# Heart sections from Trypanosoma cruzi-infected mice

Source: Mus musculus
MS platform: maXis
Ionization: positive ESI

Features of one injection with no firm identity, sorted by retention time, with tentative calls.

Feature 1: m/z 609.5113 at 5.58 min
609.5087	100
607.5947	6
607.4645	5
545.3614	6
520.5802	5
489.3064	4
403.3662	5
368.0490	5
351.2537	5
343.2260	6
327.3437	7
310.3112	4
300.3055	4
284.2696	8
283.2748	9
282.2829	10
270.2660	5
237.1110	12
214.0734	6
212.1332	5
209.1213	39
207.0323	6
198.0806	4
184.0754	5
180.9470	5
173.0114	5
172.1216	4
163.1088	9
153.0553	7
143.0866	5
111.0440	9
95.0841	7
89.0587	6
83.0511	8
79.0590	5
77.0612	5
No confident formula. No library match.

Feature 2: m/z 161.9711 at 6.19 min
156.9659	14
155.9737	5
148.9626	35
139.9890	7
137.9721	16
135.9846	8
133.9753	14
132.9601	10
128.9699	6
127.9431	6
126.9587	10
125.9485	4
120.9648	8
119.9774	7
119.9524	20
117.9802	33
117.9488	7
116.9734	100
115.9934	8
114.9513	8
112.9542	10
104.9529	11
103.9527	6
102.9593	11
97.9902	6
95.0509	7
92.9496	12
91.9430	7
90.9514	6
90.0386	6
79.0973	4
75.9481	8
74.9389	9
Precursor loses CO to 133.9753, CO2 to 117.9802. No confident formula. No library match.

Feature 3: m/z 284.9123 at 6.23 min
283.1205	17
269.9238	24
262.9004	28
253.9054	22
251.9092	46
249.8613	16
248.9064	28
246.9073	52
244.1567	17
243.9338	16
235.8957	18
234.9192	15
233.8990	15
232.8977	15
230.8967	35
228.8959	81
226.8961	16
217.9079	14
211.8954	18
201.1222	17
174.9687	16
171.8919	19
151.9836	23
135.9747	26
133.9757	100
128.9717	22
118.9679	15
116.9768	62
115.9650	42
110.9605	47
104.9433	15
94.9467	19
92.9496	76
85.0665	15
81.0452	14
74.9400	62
No confident formula. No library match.

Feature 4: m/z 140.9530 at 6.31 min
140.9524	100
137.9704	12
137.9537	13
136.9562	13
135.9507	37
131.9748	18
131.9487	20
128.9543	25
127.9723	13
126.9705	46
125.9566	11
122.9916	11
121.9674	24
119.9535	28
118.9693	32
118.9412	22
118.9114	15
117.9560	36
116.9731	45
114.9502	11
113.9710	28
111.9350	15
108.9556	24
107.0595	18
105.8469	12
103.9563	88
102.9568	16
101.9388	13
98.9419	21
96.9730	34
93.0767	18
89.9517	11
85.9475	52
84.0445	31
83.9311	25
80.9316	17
Precursor loses C2H2O to 98.9419, C2H4O2 to 80.9316. No confident formula. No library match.

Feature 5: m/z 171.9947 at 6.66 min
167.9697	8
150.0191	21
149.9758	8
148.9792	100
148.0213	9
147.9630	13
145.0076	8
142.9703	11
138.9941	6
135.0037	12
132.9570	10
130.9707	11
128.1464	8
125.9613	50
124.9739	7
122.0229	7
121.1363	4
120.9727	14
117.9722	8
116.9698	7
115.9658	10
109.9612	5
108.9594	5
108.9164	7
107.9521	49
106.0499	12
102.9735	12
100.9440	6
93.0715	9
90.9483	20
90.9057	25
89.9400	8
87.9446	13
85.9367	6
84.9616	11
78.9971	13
No confident formula. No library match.
